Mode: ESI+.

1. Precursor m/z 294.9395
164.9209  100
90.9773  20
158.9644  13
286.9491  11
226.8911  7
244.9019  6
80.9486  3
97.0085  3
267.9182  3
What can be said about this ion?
Likely inorganic or metal-containing ion. This scan alone may not settle the call. Estimated probability 0.78. The spectrum may be mixed. Eluted at 33.9 min. Collision energy 27.5.

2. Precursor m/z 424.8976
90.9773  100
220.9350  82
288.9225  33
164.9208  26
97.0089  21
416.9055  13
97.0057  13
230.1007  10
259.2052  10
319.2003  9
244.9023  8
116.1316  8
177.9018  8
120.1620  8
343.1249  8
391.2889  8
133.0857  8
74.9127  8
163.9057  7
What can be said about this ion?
Likely inorganic or metal-containing ion. This scan alone may not settle the call. Estimated probability 0.78. Eluted at 33.8 min. Collision energy 27.5.

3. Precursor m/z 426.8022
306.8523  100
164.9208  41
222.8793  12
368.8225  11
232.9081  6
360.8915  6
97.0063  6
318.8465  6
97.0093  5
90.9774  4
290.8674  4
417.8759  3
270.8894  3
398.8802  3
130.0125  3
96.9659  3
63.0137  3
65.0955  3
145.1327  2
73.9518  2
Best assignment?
Likely inorganic or metal-containing ion. Estimated probability 0.80. Eluted at 33.9 min. Collision energy 27.5.

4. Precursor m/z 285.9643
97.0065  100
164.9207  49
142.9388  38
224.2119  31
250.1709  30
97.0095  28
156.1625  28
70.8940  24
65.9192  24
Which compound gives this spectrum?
Likely inorganic or metal-containing ion. This scan alone may not settle the call. Estimated probability 0.78. The spectrum may be mixed. Eluted at 33.8 min. Collision energy 27.5.

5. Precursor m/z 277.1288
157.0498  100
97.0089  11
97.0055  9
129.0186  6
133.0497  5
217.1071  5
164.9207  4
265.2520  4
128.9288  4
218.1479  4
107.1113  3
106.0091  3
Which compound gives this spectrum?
Likely Triethyl citrate, CCOC(=O)CC(O)(CC(=O)OCC)C(=O)OCC (C12H20O7, [M+H]+). Class: Carboxylic acids and derivatives. Estimated probability 0.83. Eluted at 33.8 min. Collision energy 27.5.
Structure candidates for C12H20O7 [M+H]+, most likely first: Triethyl citrate, CCOC(=O)CC(O)(CC(=O)OCC)C(=O)OCC (83%); other (17%)
Peak formulas, by exact mass: 217.1071 C10H17O5+; 157.0498 C7H9O4+; 133.0497 C5H9O4+; 129.0186 C5H5O4+

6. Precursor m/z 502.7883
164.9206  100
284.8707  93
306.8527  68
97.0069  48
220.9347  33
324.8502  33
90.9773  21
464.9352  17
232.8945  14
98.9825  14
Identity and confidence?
Likely inorganic or metal-containing ion. Estimated probability 0.80. Eluted at 33.7 min. Collision energy 27.5.

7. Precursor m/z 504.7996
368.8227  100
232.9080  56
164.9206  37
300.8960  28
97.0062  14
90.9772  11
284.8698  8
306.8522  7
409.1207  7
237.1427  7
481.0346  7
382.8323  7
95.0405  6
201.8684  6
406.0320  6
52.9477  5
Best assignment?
Likely inorganic or metal-containing ion. Estimated probability 0.80. The spectrum may be mixed. Eluted at 33.7 min. Collision energy 27.5.

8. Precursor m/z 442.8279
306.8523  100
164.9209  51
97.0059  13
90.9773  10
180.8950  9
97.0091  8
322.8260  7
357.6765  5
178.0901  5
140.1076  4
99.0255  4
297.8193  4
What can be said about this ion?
Likely inorganic or metal-containing ion. Estimated probability 0.80. Eluted at 33.7 min. Collision energy 27.5.

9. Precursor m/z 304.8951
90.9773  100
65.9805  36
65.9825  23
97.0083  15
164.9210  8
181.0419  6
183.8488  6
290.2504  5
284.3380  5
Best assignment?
Likely inorganic or metal-containing ion. Estimated probability 0.80. Eluted at 33.8 min. Collision energy 27.5.

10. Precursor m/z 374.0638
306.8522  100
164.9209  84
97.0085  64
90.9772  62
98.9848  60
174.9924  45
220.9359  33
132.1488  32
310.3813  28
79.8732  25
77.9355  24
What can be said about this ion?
Likely inorganic or metal-containing ion. Estimated probability 0.80. Eluted at 33.8 min. Collision energy 27.5.

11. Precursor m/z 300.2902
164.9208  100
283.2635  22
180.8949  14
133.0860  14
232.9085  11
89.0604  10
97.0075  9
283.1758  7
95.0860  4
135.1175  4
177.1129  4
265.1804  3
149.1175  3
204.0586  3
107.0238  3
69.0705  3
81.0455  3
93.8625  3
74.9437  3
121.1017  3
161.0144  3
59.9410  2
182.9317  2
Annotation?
Best ion formula, uncertain: C18H38NO2+. Much of the strong signal is not assigned to this ion. The spectrum may be mixed. Eluted at 33.8 min. Collision energy 27.5.

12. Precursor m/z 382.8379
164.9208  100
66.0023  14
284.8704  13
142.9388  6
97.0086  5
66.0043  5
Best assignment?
Likely inorganic or metal-containing ion. Estimated probability 0.80. Eluted at 33.8 min. Collision energy 27.5.

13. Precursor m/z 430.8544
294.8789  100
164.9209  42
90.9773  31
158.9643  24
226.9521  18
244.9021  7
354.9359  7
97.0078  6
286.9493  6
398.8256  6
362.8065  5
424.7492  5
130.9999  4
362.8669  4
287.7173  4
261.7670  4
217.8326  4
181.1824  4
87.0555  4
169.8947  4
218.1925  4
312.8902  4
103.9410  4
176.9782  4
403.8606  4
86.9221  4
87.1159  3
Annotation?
Likely inorganic or metal-containing ion. Estimated probability 0.80. Eluted at 33.8 min. Collision energy 27.5.

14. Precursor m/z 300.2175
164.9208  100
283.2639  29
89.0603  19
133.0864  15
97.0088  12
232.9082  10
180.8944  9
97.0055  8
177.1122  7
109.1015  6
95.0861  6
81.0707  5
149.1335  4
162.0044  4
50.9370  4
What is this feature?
Best ion formula, uncertain: C16H30NO4+. This spectrum alone may not be enough to confirm it. Much of the strong signal is not assigned to this ion. The spectrum may be mixed. Eluted at 33.7 min. Collision energy 27.5.

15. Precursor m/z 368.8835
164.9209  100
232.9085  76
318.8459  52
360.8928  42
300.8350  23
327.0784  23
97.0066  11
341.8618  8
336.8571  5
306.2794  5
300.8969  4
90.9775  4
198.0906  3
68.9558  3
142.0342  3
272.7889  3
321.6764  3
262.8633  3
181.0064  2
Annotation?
Likely inorganic or metal-containing ion. Estimated probability 0.80. The spectrum may be mixed. Eluted at 33.8 min. Collision energy 27.5.

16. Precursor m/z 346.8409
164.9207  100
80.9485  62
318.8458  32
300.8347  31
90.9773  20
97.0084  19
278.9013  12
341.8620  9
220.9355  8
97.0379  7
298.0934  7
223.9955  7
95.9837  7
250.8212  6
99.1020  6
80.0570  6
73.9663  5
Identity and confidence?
Likely inorganic or metal-containing ion. Estimated probability 0.80. Eluted at 33.8 min. Collision energy 27.5.

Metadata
Sample origin: Homo sapiens
MS platform: Thermo Q Exactive Orbitrap
Preparation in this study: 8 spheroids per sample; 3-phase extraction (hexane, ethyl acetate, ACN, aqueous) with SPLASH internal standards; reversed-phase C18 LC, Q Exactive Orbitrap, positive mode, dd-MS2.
Time: day 6
Extract: ACN phase
Method: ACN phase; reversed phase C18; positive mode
Strain: TERT-hWA
Treatment: adipogenic differentiation cocktail
Material: Adipocyte spheroids
Data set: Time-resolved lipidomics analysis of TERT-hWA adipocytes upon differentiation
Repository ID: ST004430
